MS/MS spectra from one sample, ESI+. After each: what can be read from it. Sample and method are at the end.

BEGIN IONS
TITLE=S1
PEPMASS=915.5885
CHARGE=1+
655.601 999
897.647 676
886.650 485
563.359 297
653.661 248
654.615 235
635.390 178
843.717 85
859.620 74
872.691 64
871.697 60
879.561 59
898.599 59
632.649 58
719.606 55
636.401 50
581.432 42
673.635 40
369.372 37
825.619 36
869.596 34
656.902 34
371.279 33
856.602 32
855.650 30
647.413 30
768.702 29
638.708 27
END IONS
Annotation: Best ion formula, uncertain: C49H88O13P+. This scan alone may not settle the call. Retention 27.1 min.

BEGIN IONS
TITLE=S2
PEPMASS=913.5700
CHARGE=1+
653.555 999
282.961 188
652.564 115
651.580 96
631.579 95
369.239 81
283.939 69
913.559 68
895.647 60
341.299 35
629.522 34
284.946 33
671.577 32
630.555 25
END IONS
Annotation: Best ion formula, uncertain: C49H86O13P+. This scan alone may not settle the call. Retention 27.2 min.

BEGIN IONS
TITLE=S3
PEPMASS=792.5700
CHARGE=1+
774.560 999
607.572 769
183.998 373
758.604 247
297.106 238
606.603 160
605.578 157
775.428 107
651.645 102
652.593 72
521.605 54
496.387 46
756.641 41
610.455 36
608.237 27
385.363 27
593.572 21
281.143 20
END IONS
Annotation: Ion formula C42H83NO10P+; adduct and structure open. This scan alone may not settle the call. Retention 27.3 min.

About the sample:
Source: Homo sapiens
MS platform: LTQ Orbitrap Velos
Study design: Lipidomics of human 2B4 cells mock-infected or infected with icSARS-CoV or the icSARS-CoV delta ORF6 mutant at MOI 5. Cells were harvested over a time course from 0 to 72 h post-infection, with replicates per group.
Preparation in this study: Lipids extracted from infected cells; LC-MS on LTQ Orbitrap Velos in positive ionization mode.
This injection: method: lipidomics, positive ionization, LTQ Orbitrap Velos; material: cells; time: 60 h post-infection; strain: 2B4; dose: MOI 5; treatment: icSARS-CoV infection
Project: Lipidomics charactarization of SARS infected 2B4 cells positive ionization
